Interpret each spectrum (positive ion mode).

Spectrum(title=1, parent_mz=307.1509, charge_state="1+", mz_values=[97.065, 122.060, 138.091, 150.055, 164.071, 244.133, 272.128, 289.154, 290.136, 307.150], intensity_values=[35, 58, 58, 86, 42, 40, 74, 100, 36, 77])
Small ions: 138.091 C8H12NO+, 97.065 C6H9O+. Formula: undetermined. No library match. Elutes at 3.5 min.

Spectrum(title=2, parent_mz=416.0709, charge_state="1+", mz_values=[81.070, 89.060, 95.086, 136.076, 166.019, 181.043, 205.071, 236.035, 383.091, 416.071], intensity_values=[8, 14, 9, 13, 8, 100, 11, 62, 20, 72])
Small ions: 136.076 C8H10NO+, 95.086 C7H11+, 89.060 C4H9O2+, 81.070 C6H9+. Candidate ion formulas, none certain: C16H16F2N3O6S+ (97% of fragment height). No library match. Elutes at 4.3 min.

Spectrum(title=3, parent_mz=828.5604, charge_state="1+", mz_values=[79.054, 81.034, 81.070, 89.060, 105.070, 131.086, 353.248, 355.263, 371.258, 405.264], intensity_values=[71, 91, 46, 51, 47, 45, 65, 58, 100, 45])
Small ions: 131.086 C10H11+, 105.070 C8H9+, 89.060 C4H9O2+, 81.070 C6H9+, 81.034 C5H5O+, 79.054 C6H7+. Commonly read as 89.060 (polyethylene glycol unit), though other structures fit. Formula: undetermined. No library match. Elutes at 4.4 min.

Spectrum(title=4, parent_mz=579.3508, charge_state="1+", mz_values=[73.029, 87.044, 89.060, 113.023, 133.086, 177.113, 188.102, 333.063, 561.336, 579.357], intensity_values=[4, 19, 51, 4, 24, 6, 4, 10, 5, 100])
Small ions: 113.023 C5H5O3+, 89.060 C4H9O2+, 87.044 C4H7O2+, 73.029 C3H5O2+. Commonly read as 89.060 (polyethylene glycol unit), though other structures fit. Candidate ion formulas, none certain: C32H51O9+ (79% of fragment height). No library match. Elutes at 3.6 min.

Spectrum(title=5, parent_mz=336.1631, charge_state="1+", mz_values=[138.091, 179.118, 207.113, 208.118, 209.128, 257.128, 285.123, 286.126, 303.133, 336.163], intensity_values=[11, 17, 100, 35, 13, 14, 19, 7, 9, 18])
Likely formula C17H22N2O5 ([M+H]+, ion C17H23N2O5+). What was isolated is the M+1 isotope of that ion. Elutes at 3.6 min.

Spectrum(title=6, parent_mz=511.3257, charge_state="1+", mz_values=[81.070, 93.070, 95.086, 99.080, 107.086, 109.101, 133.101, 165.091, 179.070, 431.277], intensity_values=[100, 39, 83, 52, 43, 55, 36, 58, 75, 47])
Candidate ion formulas, none certain: C28H47O8+ (95% of fragment height). Under C28H47O8+: peaks explained: 179.070 C10H11O3+, 165.091 C10H13O2+, 109.101 C8H13+, 107.086 C8H11+, 99.080 C6H11O+, 95.086 C7H11+, 93.070 C7H9+, 81.070 C6H9+. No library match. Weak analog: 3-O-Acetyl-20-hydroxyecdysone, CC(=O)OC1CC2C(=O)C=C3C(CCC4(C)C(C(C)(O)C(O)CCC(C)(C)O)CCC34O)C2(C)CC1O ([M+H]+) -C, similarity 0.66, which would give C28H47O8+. Elutes at 4.8 min.

Spectrum(title=7, parent_mz=389.2686, charge_state="1+", mz_values=[89.060, 95.085, 145.101, 157.101, 159.117, 225.164, 269.190, 335.237, 353.248, 371.258], intensity_values=[25, 25, 26, 40, 26, 25, 27, 27, 100, 86], assignment=["", "C7H11+", "C11H13+", "C12H13+", "C12H15+", "C17H21+", "C19H25O+", "C24H31O+ loss of 3 H2O", "C24H33O2+ loss of 2 H2O", "C24H35O3+ loss of H2O"])
Likely CC(CCC(=O)O)C1CCC2C3C(O)C(O)C4CC(O)CCC4(C)C3CC(O)C12C or a close isomer (C24H40O6, [M+H-2H2O]+). Likely class: Steroids and steroid derivatives. Elutes at 3.4 min.
Possible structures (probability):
- 11% 3beta,7alpha,12alpha-Trihydroxychol-5-en-24-oic Acid, CC(CCC(=O)O)C1CCC2C3C(O)C=C4CC(O)CCC4(C)C3CC(O)C12C as [M+H-H2O]+
- 5% CC(CCC(=O)O)C1CCC2C3C(O)C(O)C4CC(O)CCC4(C)C3CC(O)C12C as [M+H-2H2O]+
- 4% CC(CCC(=O)O)C1CCC2C3C(=O)C(O)C4CC(O)CCC4(C)C3CCC12C as [M+H-H2O]+
- 80% none of these

Spectrum(title=8, parent_mz=394.1756, charge_state="1+", mz_values=[116.071, 130.065, 144.081, 156.081, 172.076, 186.091, 190.086, 265.097, 271.122, 297.138], intensity_values=[24, 100, 48, 25, 69, 35, 75, 26, 44, 28], assignment=["C5H10NO2+", "C9H8N+", "C10H10N+", "C11H10N+", "C11H10NO+", "C12H12NO+", "C11H12NO2+", "C16H13N2O2+", "", "C21H17N2+ loss of CH7NO4"])
[M+H]+ of C22H23N3O4; a weak lead is NC(Cc1c(C(c2c[nH]c3ccccc23)C(O)CO)[nH]c2ccccc12)C(=O)O or something close to it. Elutes at 3.4 min.
Possible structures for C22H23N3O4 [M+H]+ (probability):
- 42% NC(Cc1c(C(c2c[nH]c3ccccc23)C(O)CO)[nH]c2ccccc12)C(=O)O
- 58% none of these

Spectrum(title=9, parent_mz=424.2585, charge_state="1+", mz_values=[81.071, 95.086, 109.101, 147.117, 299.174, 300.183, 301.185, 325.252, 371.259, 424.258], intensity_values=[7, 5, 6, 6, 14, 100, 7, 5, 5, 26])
Small ions: 147.117 C11H15+, 109.101 C8H13+. Candidate ion formulas, none certain: C25H34N3O3+ (78% of fragment height). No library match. Elutes at 4.5 min.

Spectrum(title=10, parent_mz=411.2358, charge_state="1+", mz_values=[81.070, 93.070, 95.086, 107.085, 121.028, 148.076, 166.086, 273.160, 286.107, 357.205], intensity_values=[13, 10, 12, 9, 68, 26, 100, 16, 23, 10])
Small ions: 107.085 C8H11+, 95.086 C7H11+, 93.070 C7H9+, 81.070 C6H9+. Formula: undetermined. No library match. Elutes at 3.9 min.

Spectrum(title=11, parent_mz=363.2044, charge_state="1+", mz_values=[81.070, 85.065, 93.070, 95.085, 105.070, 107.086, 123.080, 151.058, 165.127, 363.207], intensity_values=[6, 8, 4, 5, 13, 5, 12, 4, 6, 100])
Small ions: 165.127 C11H17O+, 123.080 C8H11O+, 107.086 C8H11+, 105.070 C8H9+, 95.085 C7H11+, 93.070 C7H9+, 85.065 C5H9O+, 81.070 C6H9+. Formula: undetermined. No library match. Elutes at 4.5 min.

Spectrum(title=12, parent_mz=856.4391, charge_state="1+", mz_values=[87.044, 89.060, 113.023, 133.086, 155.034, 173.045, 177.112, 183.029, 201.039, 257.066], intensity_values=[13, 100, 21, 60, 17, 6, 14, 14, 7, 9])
Small ions: 113.023 C5H5O3+, 89.060 C4H9O2+, 87.044 C4H7O2+. Commonly read as 89.060 (polyethylene glycol unit), though other structures fit. Formula: undetermined. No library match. Elutes at 3.1 min.

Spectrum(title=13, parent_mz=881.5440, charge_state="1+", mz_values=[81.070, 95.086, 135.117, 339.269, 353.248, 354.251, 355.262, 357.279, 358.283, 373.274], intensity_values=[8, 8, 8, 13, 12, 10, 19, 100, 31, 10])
Small ions: 135.117 C10H15+, 95.086 C7H11+, 81.070 C6H9+. Formula: undetermined. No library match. Elutes at 4.6 min.

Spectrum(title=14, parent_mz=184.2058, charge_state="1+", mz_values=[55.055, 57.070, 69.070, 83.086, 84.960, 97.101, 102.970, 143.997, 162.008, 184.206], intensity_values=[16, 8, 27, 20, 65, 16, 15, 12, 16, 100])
Ion formula C12H26N+; adduct and structure open. Elutes at 4.9 min.

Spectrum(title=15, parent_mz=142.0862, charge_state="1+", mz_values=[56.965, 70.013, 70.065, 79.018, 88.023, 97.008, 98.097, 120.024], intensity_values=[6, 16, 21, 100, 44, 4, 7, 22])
Small ions: 98.097 C6H12N+, 70.065 C4H8N+. Commonly read as 70.065 (proline immonium), though other structures fit. Formula: undetermined. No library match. Elutes at 5.0 min.

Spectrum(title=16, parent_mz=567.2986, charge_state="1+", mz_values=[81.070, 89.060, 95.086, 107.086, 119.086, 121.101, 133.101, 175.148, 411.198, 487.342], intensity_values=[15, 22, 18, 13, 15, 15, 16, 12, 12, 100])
Neutral losses: SO3 to 487.342. Small ions: 119.086 C9H11+, 107.086 C8H11+, 95.086 C7H11+, 89.060 C4H9O2+, 81.070 C6H9+. Commonly read as 89.060 (polyethylene glycol unit), though other structures fit. Candidate ion formulas, none certain: C30H47O8S+ (91% of fragment height). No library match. Elutes at 4.5 min.

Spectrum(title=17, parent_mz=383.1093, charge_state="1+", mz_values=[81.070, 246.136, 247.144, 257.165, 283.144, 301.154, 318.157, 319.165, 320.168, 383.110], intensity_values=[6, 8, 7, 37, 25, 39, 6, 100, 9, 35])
Candidate ion formulas, none certain: C17H23N2O4S2+ (86% of fragment height). Top candidate: [M+H]+ of C17H22N2O4S2. Under C17H23N2O4S2+: fragments: 319.165 C17H23N2O4+, 301.154 C17H21N2O3+, 283.144 C17H19N2O2+, 257.165 C16H21N2O+, 247.144 C14H19N2O2+, 81.070 C6H9+. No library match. Elutes at 4.6 min.

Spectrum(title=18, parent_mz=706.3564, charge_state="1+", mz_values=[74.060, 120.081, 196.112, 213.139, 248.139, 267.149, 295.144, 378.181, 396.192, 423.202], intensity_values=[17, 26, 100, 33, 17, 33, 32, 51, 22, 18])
Small ions: 120.081 C8H10N+, 74.060 C3H8NO+. Commonly read as 120.081 (phenylalanine immonium), though other structures fit. Formula: undetermined. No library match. Elutes at 3.6 min.

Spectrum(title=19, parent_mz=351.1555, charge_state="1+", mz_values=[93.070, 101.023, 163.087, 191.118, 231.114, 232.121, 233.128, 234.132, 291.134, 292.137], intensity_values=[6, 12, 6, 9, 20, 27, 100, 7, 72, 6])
Best ion formula, uncertain: C20H24NaO4+. This ion alone may not settle the call. Elutes at 4.0 min.

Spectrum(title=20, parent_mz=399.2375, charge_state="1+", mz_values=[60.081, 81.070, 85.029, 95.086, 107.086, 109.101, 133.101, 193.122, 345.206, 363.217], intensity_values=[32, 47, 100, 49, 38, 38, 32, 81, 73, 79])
Neutral losses: 2 H2O to 363.217, 3 H2O to 345.206. Small ions: 109.101 C8H13+, 107.086 C8H11+, 95.086 C7H11+, 85.029 C4H5O2+, 81.070 C6H9+, 60.081 C3H10N+. Commonly read as 85.029 (the acylcarnitine marker), though other structures fit. Formula: undetermined. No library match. Elutes at 4.1 min.

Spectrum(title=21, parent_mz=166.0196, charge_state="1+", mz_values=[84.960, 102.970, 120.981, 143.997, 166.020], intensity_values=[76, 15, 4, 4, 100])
Reads as inorganic or metal-containing ion. Elutes at 3.7 min.

Spectrum(title=22, parent_mz=486.2235, charge_state="1+", mz_values=[89.060, 137.063, 138.091, 164.107, 168.066, 174.073, 182.081, 192.102, 345.145, 349.140], intensity_values=[74, 31, 52, 43, 54, 31, 46, 100, 45, 60], assignment=["", "", "C8H12NO+", "C10H14NO+", "C8H10NO3+", "", "C9H12NO3+", "C11H14NO2+", "C18H21N2O5+", "C17H21N2O6+"])
Likely formula C25H31N3O7 ([M+H]+, ion C25H32N3O7+). A better scan would help confirm this. Elutes at 3.9 min.

Spectrum(title=23, parent_mz=447.2748, charge_state="1+", mz_values=[81.070, 91.054, 119.086, 133.101, 173.133, 191.143, 393.243, 394.246, 411.250, 429.263], intensity_values=[15, 17, 23, 63, 17, 19, 100, 15, 25, 22], assignment=["C6H9+", "C7H7+", "C9H11+", "", "C13H17+", "C13H19O+", "C26H33O3+ loss of 3 H2O", "", "", "C26H37O5+ loss of H2O"])
Best ion formula, uncertain: C26H39O6+. Elutes at 5.0 min.

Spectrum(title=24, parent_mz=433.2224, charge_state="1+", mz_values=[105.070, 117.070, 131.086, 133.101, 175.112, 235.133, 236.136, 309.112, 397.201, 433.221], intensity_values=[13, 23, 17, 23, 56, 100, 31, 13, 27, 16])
Neutral losses: 2 H2O to 397.201. Small ions: 131.086 C10H11+, 117.070 C9H9+, 105.070 C8H9+. Formula: undetermined. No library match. Elutes at 4.4 min.

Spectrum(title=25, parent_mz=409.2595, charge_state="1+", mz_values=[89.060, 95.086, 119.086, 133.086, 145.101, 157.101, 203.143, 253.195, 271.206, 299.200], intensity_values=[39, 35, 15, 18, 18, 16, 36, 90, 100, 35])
Candidate ion formulas, none certain: C23H37O6+ (86% of fragment height). Under C23H37O6+: main product ions: 299.200 C20H27O2+, 271.206 C19H27O+, 203.143 C14H19O+, 157.101 C12H13+, 145.101 C11H13+, 119.086 C9H11+, 95.086 C7H11+. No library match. Elutes at 3.0 min.

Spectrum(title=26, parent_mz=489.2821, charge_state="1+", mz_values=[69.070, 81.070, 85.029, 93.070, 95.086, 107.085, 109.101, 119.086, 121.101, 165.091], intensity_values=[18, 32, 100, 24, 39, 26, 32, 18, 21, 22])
Small ions: 119.086 C9H11+, 109.101 C8H13+, 107.085 C8H11+, 95.086 C7H11+, 93.070 C7H9+, 85.029 C4H5O2+, 81.070 C6H9+, 69.070 C5H9+. Candidate ion formulas, none certain: C23H41N2O9+ (100% of fragment height). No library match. Elutes at 5.0 min.

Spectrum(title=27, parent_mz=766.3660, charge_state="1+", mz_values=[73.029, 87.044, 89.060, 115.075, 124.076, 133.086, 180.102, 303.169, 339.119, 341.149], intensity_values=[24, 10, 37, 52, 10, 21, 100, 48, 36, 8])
Small ions: 124.076 C7H10NO+, 115.075 C6H11O2+, 89.060 C4H9O2+, 87.044 C4H7O2+, 73.029 C3H5O2+. Commonly read as 89.060 (polyethylene glycol unit), though other structures fit. Formula: undetermined. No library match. Elutes at 3.6 min.

Spectrum(title=28, parent_mz=657.3478, charge_state="1+", mz_values=[81.070, 89.060, 107.086, 133.086, 199.133, 231.050, 249.060, 337.253, 355.263, 356.267], intensity_values=[7, 16, 6, 7, 8, 14, 21, 8, 100, 10], assignment=["C6H9+", "C4H9O2+", "C8H11+", "", "C11H19O3+", "C9H11O7+", "C9H13O8+", "C24H33O+", "C24H35O2+", ""])
Likely formula C33H52O13 ([M+H]+, ion C33H53O13+). Likely class: Steroids and steroid derivatives. Elutes at 4.7 min.

Spectrum(title=29, parent_mz=264.1567, charge_state="1+", mz_values=[56.965, 81.070, 83.086, 93.070, 95.086, 107.086, 150.008, 224.125, 253.145, 264.157], intensity_values=[4, 8, 4, 4, 6, 4, 6, 5, 4, 100], assignment=["", "C6H9+", "C6H11+", "C7H9+", "C7H11+", "C8H11+", "", "C10H19NNaO3+ loss of C3H4", "", "C13H23NNaO3+ (precursor)"])
Best ion formula, uncertain: C13H23NNaO3+. This ion alone may not settle the call. Elutes at 5.0 min.

Spectrum(title=30, parent_mz=405.2275, charge_state="1+", mz_values=[95.086, 149.060, 161.133, 239.179, 267.174, 285.184, 286.188, 331.190, 351.233, 369.244], intensity_values=[12, 9, 9, 21, 10, 100, 9, 8, 9, 9], assignment=["C7H11+", "C9H9O2+", "C12H17+", "C18H23+", "C19H23O+", "C19H25O2+", "", "C20H27O4+ loss of C3H6O2", "", ""])
Likely formula C23H32O6 ([M+H]+, ion C23H33O6+). Elutes at 3.9 min.

Spectrum(title=31, parent_mz=459.3473, charge_state="1+", mz_values=[81.070, 95.086, 121.101, 145.101, 149.096, 175.112, 189.128, 190.131, 203.143, 205.099], intensity_values=[9, 9, 7, 8, 94, 17, 100, 7, 27, 12], assignment=["C6H9+", "C7H11+", "", "C11H13+", "C10H13O+", "C12H15O+", "C13H17O+", "", "C14H19O+", ""])
Best ion formula, uncertain: C29H47O4+. Elutes at 5.0 min.

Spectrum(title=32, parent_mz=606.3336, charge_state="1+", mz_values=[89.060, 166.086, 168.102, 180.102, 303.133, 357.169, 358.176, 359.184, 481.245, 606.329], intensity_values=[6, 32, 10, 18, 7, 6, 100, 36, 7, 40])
Small ions: 89.060 C4H9O2+. Formula: undetermined. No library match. Elutes at 4.2 min.

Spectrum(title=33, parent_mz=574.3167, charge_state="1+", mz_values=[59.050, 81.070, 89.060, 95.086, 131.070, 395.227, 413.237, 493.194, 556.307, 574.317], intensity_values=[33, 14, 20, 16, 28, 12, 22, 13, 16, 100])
Neutral losses: H2O to 556.307. Small ions: 131.070 C6H11O3+, 95.086 C7H11+, 89.060 C4H9O2+, 81.070 C6H9+, 59.050 C3H7O+. Commonly read as 89.060 (polyethylene glycol unit), though other structures fit. Formula: undetermined. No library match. Elutes at 5.0 min.

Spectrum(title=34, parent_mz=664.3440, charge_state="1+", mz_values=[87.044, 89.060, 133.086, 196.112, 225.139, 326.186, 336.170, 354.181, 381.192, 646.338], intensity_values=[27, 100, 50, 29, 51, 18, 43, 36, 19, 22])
Small ions: 89.060 C4H9O2+, 87.044 C4H7O2+. Commonly read as 89.060 (polyethylene glycol unit), though other structures fit. Formula: undetermined. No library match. Elutes at 3.9 min.

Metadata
Sample origin: Homo sapiens
MS platform: Q Exactive
Study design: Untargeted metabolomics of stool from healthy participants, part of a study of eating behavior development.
Extract: ethanol-water (9:1)
Material: stool
Clinical group: healthy
Method: C18 RP-UHPLC, Q Exactive, positive mode
Title: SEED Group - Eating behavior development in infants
